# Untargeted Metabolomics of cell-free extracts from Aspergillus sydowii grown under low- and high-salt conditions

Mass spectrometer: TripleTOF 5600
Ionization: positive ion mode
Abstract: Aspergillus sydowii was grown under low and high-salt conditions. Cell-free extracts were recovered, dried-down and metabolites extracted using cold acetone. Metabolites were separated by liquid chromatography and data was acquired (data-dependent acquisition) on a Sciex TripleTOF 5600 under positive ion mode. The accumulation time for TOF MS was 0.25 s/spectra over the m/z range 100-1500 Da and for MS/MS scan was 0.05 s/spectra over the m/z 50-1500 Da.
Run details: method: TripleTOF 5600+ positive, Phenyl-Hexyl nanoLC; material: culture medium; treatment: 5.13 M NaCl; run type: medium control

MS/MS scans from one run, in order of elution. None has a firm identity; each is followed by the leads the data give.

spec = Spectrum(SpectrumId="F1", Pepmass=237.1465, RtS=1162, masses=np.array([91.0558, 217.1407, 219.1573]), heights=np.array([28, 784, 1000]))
Tentative composition C12H22NaO3+. Another ion of the same compound would help confirm this. Much of the strong signal is not assigned to this ion.

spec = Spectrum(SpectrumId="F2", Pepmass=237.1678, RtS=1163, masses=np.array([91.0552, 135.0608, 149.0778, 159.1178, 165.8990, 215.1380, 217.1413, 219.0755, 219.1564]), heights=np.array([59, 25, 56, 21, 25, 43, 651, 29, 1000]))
Losses from the precursor: H2O to 219.1564. Small ions: 91.0552 C7H7+.

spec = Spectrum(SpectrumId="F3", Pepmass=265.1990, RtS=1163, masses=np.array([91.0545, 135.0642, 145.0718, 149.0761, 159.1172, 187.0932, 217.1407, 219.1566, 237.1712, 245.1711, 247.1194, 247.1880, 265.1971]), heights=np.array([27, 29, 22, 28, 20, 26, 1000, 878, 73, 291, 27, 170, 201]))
Losses from the precursor: H2O to 247.1880, C2H6O to 219.1566.

spec = Spectrum(SpectrumId="F4", Pepmass=460.2690, RtS=1164, masses=np.array([69.0331, 107.0861, 119.0862, 129.0555, 133.0658, 135.0827, 246.1206, 281.1391, 414.2170, 415.2082, 415.2552, 437.1792, 460.2719]), heights=np.array([34, 21, 1000, 35, 83, 328, 64, 258, 63, 626, 107, 64, 44]), annotation=["", "", "C9H11+", "", "C9H9O+", "", "", "C15H21O5+", "", "", "", "", "C26H38NO6+ precursor"])
Tentative composition C26H38NO6+. A better scan would help confirm this. Estimated probability 0.77.

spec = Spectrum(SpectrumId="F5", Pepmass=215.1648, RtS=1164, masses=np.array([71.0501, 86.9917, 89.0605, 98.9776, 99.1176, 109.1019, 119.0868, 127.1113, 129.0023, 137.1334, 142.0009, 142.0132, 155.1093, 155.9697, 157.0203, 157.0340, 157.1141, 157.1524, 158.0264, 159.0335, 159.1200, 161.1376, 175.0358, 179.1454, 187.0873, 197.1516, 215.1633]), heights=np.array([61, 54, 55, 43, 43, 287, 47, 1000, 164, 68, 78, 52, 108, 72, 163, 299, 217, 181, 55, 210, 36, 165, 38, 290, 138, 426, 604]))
Likely formula C12H22O3 ([M+H]+, ion C12H23O3+).

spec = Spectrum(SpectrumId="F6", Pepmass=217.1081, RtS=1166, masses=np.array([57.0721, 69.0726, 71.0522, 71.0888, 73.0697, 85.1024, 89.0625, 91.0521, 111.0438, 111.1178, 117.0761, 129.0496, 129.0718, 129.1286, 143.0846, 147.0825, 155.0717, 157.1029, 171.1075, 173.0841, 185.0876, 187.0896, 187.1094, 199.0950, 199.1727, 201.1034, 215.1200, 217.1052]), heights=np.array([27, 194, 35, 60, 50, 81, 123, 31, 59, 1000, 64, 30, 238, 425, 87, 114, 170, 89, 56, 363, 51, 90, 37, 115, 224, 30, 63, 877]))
Small ions: 111.1178 C8H15+, 85.1024 C6H13+.

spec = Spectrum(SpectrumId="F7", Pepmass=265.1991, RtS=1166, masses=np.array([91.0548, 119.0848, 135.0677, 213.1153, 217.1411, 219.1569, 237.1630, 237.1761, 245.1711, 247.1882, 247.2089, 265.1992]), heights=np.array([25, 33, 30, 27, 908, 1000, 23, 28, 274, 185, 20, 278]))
Losses from the precursor: H2O to 247.1882, C2H6O to 219.1569.

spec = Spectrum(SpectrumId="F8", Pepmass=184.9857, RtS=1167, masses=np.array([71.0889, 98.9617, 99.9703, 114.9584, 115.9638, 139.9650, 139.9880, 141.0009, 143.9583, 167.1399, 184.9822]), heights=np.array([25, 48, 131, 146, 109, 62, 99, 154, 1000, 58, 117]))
Reads as inorganic or metal-containing ion. Estimated probability 0.80.

spec = Spectrum(SpectrumId="F9", Pepmass=215.1648, RtS=1168, masses=np.array([71.0500, 83.0872, 98.9773, 109.1031, 119.0821, 127.1119, 129.0022, 141.0070, 142.0094, 143.1013, 155.1008, 155.1136, 157.0370, 157.1577, 158.0237, 159.0281, 161.1303, 169.0669, 174.0132, 175.0405, 179.1333, 187.0943, 197.0267, 197.1303, 197.1536, 215.1646]), heights=np.array([80, 28, 35, 140, 28, 1000, 39, 21, 41, 57, 70, 32, 337, 43, 44, 131, 77, 34, 51, 34, 35, 53, 24, 97, 231, 426]), annotation=["C4H7O+", "", "", "", "", "C8H15O+ loss of C4H8O2", "", "", "", "", "", "", "", "C10H21O+ loss of C2H2O2", "", "", "", "", "", "", "", "", "", "", "C12H21O2+ loss of H2O", "C12H23O3+ precursor"])
Tentative composition C12H23O3+. A better scan would help confirm this. Estimated probability 0.80.

spec = Spectrum(SpectrumId="F10", Pepmass=215.1640, RtS=1171, masses=np.array([71.0512, 89.0625, 109.1011, 127.1110, 139.1078, 155.1050, 157.0338, 159.0311, 197.1626, 215.1638]), heights=np.array([63, 42, 127, 1000, 23, 153, 141, 48, 27, 376]), annotation=["", "", "C8H13+", "C8H15O+ loss of C4H8O2", "", "", "", "", "", "C12H23O3+ precursor"])
Likely formula C12H22O3 ([M+H]+, ion C12H23O3+). A better scan would help confirm this. Estimated probability 0.72.

spec = Spectrum(SpectrumId="F11", Pepmass=215.1647, RtS=1173, masses=np.array([71.0498, 83.0848, 109.0996, 109.1099, 127.0284, 127.1116, 129.0027, 155.1084, 157.0191, 157.0321, 157.1174, 158.0202, 159.0243, 197.1205, 197.1584, 215.1647]), heights=np.array([69, 21, 34, 24, 20, 1000, 26, 79, 33, 67, 22, 50, 29, 54, 56, 297]), annotation=["C4H7O+", "", "", "", "", "C8H15O+ loss of C4H8O2", "", "C9H15O2+ loss of C3H8O", "", "", "", "", "", "", "", "C12H23O3+ precursor"])
Likely formula C12H22O3 ([M+H]+, ion C12H23O3+). A better scan would help confirm this. Estimated probability 0.73.

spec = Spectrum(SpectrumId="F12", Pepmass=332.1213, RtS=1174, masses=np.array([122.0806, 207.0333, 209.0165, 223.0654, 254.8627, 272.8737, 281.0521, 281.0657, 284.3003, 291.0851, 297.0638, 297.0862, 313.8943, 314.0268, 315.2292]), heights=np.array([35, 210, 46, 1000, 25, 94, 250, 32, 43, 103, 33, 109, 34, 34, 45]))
Reads as siloxane background ion. Estimated probability 0.95.

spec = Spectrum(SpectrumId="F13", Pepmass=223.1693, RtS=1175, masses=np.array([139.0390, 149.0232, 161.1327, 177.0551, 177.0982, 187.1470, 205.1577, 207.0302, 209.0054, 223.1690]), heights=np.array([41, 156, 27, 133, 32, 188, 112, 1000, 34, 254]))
Likely formula C14H22O2 ([M+H]+, ion C14H23O2+).

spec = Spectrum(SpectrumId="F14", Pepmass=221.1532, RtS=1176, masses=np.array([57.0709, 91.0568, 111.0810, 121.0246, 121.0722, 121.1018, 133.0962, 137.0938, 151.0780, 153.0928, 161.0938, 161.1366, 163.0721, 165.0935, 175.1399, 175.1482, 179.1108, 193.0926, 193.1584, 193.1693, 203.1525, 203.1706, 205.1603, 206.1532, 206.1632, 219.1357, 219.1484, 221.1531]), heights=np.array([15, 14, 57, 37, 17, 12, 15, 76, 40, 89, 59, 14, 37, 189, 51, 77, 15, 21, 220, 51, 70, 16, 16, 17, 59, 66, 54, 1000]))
Tentative composition C14H21O2+. A better scan would help confirm this.

spec = Spectrum(SpectrumId="F15", Pepmass=227.1636, RtS=1178, masses=np.array([75.0440, 81.0726, 97.0646, 107.0491, 133.1014, 135.1159, 139.0732, 149.1319, 151.1115, 153.0897, 153.1275, 174.1248, 177.1237, 195.1382, 209.1519, 211.0251]), heights=np.array([28, 29, 48, 33, 43, 713, 126, 535, 249, 173, 614, 28, 441, 306, 1000, 62]), annotation=["", "", "C6H9O+", "", "C10H13+ loss of C3H10O3", "C10H15+ loss of C3H8O3", "", "C11H17+ loss of C2H6O3", "C10H15O+ loss of C3H8O2", "", "C10H17O+ loss of C3H6O2", "", "", "C12H19O2+ loss of CH4O", "", ""])
Composition C13H23O3+; not identified further. Estimated probability 1.00.

spec = Spectrum(SpectrumId="F16", Pepmass=205.1592, RtS=1183, masses=np.array([107.0839, 131.0874, 135.1200, 141.9589, 145.1040, 147.0439, 147.1175, 149.0236, 158.9742, 159.1114, 159.1240, 161.1337, 163.1045, 187.1146, 187.1493, 189.9952, 205.1597]), heights=np.array([42, 45, 52, 36, 151, 52, 76, 254, 21, 22, 46, 211, 21, 27, 1000, 45, 841]), annotation=["", "C10H11+ loss of C4H10O", "", "", "", "", "C11H15+ loss of C3H6O", "", "", "", "", "C12H17+ loss of C2H4O", "", "", "C14H19+ loss of H2O", "", "C14H21O+ precursor"])
Tentative composition C14H21O+. Possibly formed in the source. Estimated probability 0.83.

spec = Spectrum(SpectrumId="F17", Pepmass=223.1695, RtS=1183, masses=np.array([95.0892, 97.0630, 99.0813, 107.0862, 109.1010, 115.0797, 121.0280, 131.0900, 139.0426, 145.1023, 147.1169, 149.0240, 159.1186, 161.1315, 163.1154, 163.1470, 167.1032, 177.0559, 177.1533, 177.1649, 187.1476, 205.1572, 207.0320, 223.1690]), heights=np.array([41, 24, 24, 53, 17, 18, 42, 28, 72, 110, 36, 129, 42, 55, 24, 30, 24, 186, 22, 34, 730, 395, 561, 1000]), annotation=["", "", "", "C8H11+", "", "", "", "", "", "C11H13+ loss of C3H10O2", "C11H15+ loss of C3H8O2", "", "C12H15+ loss of C2H8O2", "C12H17+ loss of C2H6O2", "", "C12H19+ loss of C2H4O2", "", "", "", "C13H21+ loss of CH2O2", "C14H19+ loss of 2 H2O", "C14H21O+ loss of H2O", "", "C14H23O2+ precursor"])
Likely formula C14H22O2 ([M+H]+, ion C14H23O2+). Estimated probability 0.86.

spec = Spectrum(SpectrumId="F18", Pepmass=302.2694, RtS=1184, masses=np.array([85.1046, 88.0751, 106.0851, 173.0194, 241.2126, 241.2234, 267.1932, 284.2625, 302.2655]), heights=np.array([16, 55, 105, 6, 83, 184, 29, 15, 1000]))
Small ions: 106.0851 C4H12NO2+, 88.0751 C4H10NO+.

spec = Spectrum(SpectrumId="F19", Pepmass=410.2906, RtS=1187, masses=np.array([72.0812, 100.0780, 138.1303, 142.1180, 156.1386, 195.1392, 270.1693, 310.2017, 410.2913]), heights=np.array([9, 27, 34, 7, 227, 8, 96, 109, 1000]), annotation=["C4H10N+", "", "", "", "C9H18NO+", "", "C14H24NO4+", "C17H28NO4+", "C23H40NO5+ precursor"])
Tentative composition C23H40NO5+. Estimated probability 0.58.
